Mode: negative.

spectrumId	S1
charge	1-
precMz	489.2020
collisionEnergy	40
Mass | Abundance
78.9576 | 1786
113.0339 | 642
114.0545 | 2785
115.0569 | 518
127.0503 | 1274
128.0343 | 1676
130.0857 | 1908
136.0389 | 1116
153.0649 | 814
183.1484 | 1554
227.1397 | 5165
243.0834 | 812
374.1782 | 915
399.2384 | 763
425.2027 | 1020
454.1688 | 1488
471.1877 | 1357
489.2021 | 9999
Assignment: C20H33N4O8S-; most likely C20H34N4O8S as [M-H]-. No structure assigned. This scan alone may not settle the call. It comes off at 3.0 min.
Peaks: 489.2021: C20H33N4O8S- (precursor) | 471.1877: C20H31N4O7S- (loss of H2O) | 374.1782: C17H28NO8- | 227.1397: C11H19N2O3- | 183.1484: C10H19N2O- | 153.0649: C7H9N2O2- | 136.0389: C7H6NO2- | 130.0857: C6H12NO2- | 128.0343: C5H6NO3- | 127.0503: C5H7N2O2- | 114.0545: C5H8NO2- | 113.0339: C4H5N2O2-

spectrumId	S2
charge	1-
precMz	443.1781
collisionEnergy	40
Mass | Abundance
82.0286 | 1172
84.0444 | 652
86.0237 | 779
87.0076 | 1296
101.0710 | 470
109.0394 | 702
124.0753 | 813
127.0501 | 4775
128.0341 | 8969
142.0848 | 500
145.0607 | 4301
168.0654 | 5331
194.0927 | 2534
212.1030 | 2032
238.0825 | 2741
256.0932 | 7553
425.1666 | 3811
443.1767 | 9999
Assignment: Likely magnesium adduct ion: MgC16H34NO9Cl-. It comes off at 3.0 min.

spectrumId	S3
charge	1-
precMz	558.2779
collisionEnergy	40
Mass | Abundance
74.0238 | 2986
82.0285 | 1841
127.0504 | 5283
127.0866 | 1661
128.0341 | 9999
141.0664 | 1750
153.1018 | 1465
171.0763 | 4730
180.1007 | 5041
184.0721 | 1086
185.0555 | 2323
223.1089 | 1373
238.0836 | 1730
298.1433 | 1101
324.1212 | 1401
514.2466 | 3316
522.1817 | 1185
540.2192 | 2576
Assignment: C24H40N5O10-; most likely C24H41N5O10 as [M-H]-. No structure assigned. It comes off at 3.0 min.
Peaks: 514.2466: C22H36N5O9- (loss of C2H4O) | 298.1433: C18H20NO3- | 185.0555: C7H9N2O4- | 184.0721: C7H10N3O3- | 180.1007: C10H14NO2- | 171.0763: C7H11N2O3- | 153.1018: C8H13N2O- | 141.0664: C6H9N2O2- | 128.0341: C5H6NO3- | 127.0866: C6H11N2O- | 127.0504: C5H7N2O2- | 82.0285: C4H4NO- | 74.0238: C2H4NO2-

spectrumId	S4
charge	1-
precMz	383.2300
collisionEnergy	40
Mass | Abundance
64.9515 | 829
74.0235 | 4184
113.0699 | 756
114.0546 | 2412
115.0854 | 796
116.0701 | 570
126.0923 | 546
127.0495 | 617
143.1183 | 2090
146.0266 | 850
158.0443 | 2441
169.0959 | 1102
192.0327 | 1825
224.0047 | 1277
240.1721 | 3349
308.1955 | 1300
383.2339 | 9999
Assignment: Mass differences fit C2H5NO2 to 308.1955. Small ions: 126.0923 C7H12NO-, 116.0701 C5H10NO2-, 115.0854 C5H11N2O-, 74.0235 C2H4NO2-. Commonly read as 74.0235 (glycinate), though other structures fit. It comes off at 3.0 min.

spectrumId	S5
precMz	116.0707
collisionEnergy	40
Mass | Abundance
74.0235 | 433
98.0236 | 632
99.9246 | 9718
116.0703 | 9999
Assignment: C5H10NO2-; most likely C5H11NO2 as [M-H]-. No structure assigned. The spectrum may be mixed. It comes off at 3.0 min.

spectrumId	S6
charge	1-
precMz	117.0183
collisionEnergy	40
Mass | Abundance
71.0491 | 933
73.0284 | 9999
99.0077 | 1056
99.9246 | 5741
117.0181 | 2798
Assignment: [M-H]- of C4H6O4; best candidate, uncertain: Succinic acid, O=C(O)CCC(=O)O. It comes off at 3.0 min.
Peaks: 117.0181: C4H5O4- (precursor) | 99.0077: C4H3O3- (loss of H2O) | 73.0284: C3H5O2- (loss of CO2)
Ranked candidates for C4H6O4 [M-H]-: Succinic acid, O=C(O)CCC(=O)O, p=0.65 | none of these, p=0.35

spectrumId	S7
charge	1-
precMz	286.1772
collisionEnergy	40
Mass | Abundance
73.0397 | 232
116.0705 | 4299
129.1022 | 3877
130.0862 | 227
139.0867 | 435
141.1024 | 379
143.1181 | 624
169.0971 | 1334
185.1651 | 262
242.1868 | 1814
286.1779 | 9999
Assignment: Mass differences fit CO2 to 242.1868. Tentative formulas, best first: C13H24N3O4- 0.61. The first would be C13H25N3O4 as [M-H]-. Under C13H24N3O4-: fragment formulas: 242.1868 C12H24N3O2-, 185.1651 C10H21N2O-, 169.0971 C8H13N2O2-, 143.1181 C7H15N2O-, 141.1024 C7H13N2O-, 139.0867 C7H11N2O-, 130.0862 C6H12NO2-, 129.1022 C6H13N2O-, 116.0705 C5H10NO2-, 73.0397 C2H5N2O-. It comes off at 3.0 min.

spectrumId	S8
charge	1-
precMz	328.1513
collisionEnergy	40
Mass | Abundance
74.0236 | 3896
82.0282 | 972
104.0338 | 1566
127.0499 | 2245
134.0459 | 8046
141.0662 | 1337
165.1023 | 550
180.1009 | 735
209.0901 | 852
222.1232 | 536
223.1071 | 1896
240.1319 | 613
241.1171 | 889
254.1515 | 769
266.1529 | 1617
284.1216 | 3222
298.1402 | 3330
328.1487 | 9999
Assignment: C14H22N3O6-; most likely C14H23N3O6 as [M-H]-. No structure assigned. It comes off at 3.0 min.
Peaks: 328.1487: C14H22N3O6- (precursor) | 298.1402: C13H20N3O5- (loss of CH2O) | 284.1216: C12H18N3O5- (loss of C2H4O) | 241.1171: C11H17N2O4- (loss of C3H5NO2) | 240.1319: C11H18N3O3- (loss of C3H4O3) | 223.1071: C11H15N2O3- | 222.1232: C11H16N3O2- | 209.0901: C10H13N2O3- | 180.1009: C10H14NO2- | 165.1023: C9H13N2O- | 141.0662: C6H9N2O2- | 134.0459: C4H8NO4- | 127.0499: C5H7N2O2- | 104.0338: C3H6NO3- | 82.0282: C4H4NO- | 74.0236: C2H4NO2-
